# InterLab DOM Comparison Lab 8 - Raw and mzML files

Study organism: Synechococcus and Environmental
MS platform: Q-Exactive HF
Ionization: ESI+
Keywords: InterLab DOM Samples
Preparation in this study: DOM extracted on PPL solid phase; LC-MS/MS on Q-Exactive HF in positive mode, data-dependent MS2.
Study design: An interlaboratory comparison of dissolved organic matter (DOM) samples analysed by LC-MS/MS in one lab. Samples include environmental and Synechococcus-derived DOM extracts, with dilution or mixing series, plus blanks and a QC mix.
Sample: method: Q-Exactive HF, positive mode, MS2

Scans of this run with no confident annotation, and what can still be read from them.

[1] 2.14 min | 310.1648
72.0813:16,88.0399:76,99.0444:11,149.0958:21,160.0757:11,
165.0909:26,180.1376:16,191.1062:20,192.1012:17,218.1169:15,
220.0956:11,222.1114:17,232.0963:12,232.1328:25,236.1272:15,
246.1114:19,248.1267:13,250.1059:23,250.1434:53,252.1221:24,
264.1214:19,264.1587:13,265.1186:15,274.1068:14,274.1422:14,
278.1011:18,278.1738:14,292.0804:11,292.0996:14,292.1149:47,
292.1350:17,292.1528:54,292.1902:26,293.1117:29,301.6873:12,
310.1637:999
Ion formula probably C16H24NO5+. This ion alone may not settle the call.

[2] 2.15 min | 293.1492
70.0658:34 C4H8N+,85.0289:8,86.0967:8,88.0763:26 C4H10NO+,99.0442:8,
111.0443:10,119.0492:10,120.0808:9,127.0391:8,129.0549:10,
130.0864:171 C6H12NO2+,136.0759:52 C8H10NO+,142.9983:12,188.0939:16,191.0812:14 C10H11N2O2+,
205.0967:19 C11H13N2O2+,215.1174:19 C13H15N2O+,219.1121:11,229.0963:9,231.1123:10,
231.1494:24 C14H19N2O+,233.0922:12,233.1280:26 C13H17N2O2+,234.1117:9,243.1129:91 C14H15N2O2+,
247.1074:13 C13H15N2O3+,247.1436:11,249.1228:16,249.1592:17,261.0867:15,
261.1234:314 C14H17N2O3+,265.1179:8,275.1025:45,275.1389:116 C15H19N2O3+,276.1220:16,
293.1488:999 C15H21N2O4+ (precursor)
Ion formula probably C15H21N2O4+. Estimated probability 0.84.

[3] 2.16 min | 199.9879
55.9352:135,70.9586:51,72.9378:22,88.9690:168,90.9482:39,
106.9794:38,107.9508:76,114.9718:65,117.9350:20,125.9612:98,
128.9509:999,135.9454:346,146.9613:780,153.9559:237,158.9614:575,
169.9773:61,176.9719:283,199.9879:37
Likely inorganic or metal-containing ion. Estimated probability 0.80.

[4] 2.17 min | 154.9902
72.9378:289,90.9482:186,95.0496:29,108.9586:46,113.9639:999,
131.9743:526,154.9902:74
Likely inorganic or metal-containing ion. Estimated probability 0.80.

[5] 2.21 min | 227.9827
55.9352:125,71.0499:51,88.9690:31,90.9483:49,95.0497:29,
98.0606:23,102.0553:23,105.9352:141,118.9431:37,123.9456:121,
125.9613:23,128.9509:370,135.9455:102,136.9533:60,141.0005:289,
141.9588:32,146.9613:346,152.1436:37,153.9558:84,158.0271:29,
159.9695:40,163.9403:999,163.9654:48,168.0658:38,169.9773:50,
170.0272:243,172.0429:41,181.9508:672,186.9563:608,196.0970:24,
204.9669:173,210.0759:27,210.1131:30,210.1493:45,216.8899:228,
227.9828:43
Likely inorganic or metal-containing ion. Estimated probability 0.80.

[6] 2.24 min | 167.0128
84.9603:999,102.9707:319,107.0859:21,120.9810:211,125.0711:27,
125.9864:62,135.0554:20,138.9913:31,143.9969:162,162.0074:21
Likely inorganic or metal-containing ion. Estimated probability 0.80.

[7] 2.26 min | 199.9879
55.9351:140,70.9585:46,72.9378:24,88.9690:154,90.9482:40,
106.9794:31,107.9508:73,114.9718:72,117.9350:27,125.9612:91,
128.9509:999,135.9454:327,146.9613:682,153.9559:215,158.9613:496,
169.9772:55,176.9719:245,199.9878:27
Likely inorganic or metal-containing ion. Estimated probability 0.80.

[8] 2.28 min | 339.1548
70.0657:31 C4H8N+,81.0705:19 C6H9+,84.0449:31 C4H6NO+,84.0813:18 C5H10N+,84.9603:86,
86.0969:20 C5H12N+,136.0757:54 C8H10NO+,137.0598:24 C8H9O2+,144.0661:18 C6H10NO3+,166.0864:19 C9H12NO2+,
179.0704:78 C10H11O3+,187.1117:20 C13H15O+,190.0866:22 C11H12NO2+,196.0969:97 C10H14NO3+,221.0915:18,
247.1079:26 C13H15N2O3+,248.0915:22 C13H14NO4+,261.1237:21 C14H17N2O3+,265.1176:18,275.1025:30 C14H15N2O4+,
279.0976:18 C13H15N2O5+,279.1346:19 C14H19N2O4+,289.1176:19,293.1135:35 C14H17N2O5+,293.1488:29,
294.0960:18,298.0417:36,301.2117:18,303.0980:18,307.1288:51 C15H19N2O5+,
316.0523:126,321.1091:110,321.1452:140 C16H21N2O5+,321.1823:23,322.1280:54,
339.1566:999 C16H23N2O6+ (precursor)
Likely formula C16H22N2O6 ([M+H]+, ion C16H23N2O6+). Estimated probability 0.73.
Chance of each structure for C16H22N2O6 [M+H]+: COC(=O)C(N)CCC(=O)NC(Cc1ccc(O)cc1)C(=O)OC: 16%; COC(=O)CCC(N)C(=O)NC(Cc1ccc(O)cc1)C(=O)OC (in silico): 8%; something else: 76%
